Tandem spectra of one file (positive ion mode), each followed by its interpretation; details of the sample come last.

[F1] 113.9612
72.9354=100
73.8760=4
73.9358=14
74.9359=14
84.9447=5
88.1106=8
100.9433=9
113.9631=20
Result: Likely inorganic or metal-containing ion. Observed at 343 s.

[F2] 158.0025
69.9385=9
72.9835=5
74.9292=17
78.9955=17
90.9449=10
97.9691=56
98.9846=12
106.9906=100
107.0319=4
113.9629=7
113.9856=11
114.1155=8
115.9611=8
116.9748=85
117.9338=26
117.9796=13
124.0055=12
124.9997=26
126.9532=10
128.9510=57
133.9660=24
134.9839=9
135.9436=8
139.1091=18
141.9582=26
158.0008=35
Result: Likely inorganic or metal-containing ion. Observed at 353 s.

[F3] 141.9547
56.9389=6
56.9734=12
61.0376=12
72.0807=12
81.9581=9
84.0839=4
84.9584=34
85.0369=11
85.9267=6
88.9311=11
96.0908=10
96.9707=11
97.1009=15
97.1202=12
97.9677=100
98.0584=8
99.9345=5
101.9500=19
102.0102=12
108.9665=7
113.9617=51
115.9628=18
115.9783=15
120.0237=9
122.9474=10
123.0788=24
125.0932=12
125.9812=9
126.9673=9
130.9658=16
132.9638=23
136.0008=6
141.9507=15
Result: Likely inorganic or metal-containing ion. Observed at 358 s.

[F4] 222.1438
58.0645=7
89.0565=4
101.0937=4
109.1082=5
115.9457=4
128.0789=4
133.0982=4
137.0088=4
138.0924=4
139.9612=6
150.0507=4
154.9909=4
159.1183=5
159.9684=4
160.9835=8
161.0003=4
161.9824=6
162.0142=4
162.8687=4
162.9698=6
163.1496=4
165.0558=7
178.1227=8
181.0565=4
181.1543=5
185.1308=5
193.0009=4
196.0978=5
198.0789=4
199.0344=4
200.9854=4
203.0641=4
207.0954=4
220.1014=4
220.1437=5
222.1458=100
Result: Tentative composition C11H21NNaO2+. This ion alone may not settle the call. Observed at 365 s.

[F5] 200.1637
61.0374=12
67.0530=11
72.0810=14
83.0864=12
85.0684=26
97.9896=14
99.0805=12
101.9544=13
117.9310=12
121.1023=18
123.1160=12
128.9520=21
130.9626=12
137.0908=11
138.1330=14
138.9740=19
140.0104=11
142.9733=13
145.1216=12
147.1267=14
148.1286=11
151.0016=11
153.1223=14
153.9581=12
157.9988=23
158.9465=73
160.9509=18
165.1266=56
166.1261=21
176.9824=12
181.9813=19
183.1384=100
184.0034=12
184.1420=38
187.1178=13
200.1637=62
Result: Tentative composition C11H22NO2+. Much of the strong signal is not assigned to this ion. Observed at 366 s.

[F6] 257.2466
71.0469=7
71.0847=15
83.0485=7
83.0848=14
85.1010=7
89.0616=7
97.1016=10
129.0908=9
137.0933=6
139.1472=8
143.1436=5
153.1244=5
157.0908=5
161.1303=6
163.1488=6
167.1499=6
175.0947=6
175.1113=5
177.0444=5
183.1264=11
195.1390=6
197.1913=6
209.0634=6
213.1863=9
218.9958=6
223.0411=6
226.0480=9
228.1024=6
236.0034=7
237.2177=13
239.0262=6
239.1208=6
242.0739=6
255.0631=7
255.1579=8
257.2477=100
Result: Tentative composition C16H33O2+. Observed at 367 s.

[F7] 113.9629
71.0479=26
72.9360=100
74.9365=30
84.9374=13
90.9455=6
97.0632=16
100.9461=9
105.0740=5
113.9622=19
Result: Likely inorganic or metal-containing ion. Observed at 393 s.

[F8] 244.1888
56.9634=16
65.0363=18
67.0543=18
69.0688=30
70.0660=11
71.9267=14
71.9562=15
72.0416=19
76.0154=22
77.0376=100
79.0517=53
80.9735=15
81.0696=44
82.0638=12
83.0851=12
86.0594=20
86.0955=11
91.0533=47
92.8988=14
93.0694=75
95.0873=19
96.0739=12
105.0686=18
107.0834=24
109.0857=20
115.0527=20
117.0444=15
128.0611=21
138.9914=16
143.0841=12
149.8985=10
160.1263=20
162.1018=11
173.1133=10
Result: Tentative composition C13H26NO3+. This ion alone may not settle the call. Observed at 424 s.

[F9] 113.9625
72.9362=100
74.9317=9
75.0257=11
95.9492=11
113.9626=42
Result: Likely inorganic or metal-containing ion. Observed at 458 s.

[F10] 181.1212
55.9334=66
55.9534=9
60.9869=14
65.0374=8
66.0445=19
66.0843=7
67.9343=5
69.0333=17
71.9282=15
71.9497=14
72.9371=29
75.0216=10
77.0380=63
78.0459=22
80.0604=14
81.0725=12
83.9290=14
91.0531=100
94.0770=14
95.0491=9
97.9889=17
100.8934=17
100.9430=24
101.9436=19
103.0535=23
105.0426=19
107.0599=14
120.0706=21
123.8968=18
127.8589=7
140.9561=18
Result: Tentative composition C11H17O2+. A better scan would help confirm this. Much of the strong signal is not assigned to this ion. Observed at 469 s.

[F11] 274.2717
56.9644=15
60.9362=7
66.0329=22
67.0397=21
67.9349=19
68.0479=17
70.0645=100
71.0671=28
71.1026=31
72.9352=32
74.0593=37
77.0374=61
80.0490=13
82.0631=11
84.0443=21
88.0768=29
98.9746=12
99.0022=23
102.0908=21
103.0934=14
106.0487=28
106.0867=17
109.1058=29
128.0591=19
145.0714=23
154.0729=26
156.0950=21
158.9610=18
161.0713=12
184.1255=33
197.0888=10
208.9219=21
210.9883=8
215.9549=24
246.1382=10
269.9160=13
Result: The ion is C16H36NO2+. A better scan would help confirm this. Much of the strong signal is not assigned to this ion. Observed at 501 s.

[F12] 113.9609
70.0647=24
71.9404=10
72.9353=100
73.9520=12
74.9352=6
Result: Likely inorganic or metal-containing ion. Observed at 515 s.

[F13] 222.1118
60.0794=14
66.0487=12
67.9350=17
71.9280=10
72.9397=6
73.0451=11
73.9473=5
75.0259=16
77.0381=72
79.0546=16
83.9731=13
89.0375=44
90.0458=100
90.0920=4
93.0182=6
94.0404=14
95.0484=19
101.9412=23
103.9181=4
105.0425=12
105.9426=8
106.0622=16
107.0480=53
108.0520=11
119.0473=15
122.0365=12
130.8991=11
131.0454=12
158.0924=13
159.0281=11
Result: Tentative composition C12H16NO3+. Observed at 530 s.

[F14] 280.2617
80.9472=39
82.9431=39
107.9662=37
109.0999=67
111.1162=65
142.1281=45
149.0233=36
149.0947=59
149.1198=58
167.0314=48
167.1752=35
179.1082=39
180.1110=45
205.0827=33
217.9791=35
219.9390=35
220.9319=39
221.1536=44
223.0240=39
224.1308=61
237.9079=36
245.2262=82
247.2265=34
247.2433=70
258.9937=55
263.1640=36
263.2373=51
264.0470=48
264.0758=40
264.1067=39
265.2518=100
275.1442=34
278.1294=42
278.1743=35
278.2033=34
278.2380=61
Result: Tentative composition C18H34NO+. Observed at 549 s.

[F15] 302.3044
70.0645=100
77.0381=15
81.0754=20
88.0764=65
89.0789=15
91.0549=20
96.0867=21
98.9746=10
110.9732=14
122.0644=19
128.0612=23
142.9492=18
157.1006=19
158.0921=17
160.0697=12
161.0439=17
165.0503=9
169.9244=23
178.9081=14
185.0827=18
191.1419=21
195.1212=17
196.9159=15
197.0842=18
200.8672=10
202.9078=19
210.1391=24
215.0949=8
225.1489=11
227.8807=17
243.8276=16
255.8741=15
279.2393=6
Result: The ion is C18H40NO2+. A better scan would help confirm this. Much of the strong signal is not assigned to this ion. Observed at 584 s.

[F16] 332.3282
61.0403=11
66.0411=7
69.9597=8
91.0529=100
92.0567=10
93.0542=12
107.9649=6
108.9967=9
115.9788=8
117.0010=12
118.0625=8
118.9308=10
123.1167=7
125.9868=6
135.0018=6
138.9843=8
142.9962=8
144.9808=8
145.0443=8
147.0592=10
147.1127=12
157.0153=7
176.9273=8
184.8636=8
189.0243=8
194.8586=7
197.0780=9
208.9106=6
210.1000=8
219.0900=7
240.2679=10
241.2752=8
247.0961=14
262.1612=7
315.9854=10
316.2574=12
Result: Tentative composition C23H42N+. Observed at 713 s.

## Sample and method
Instrument: impact
Sample: method: RP UPLC C18, Bruker impact II qTOF; run type: blank
Project: qTOF data for P. camemberti grown with E. coli or P. psychrophila
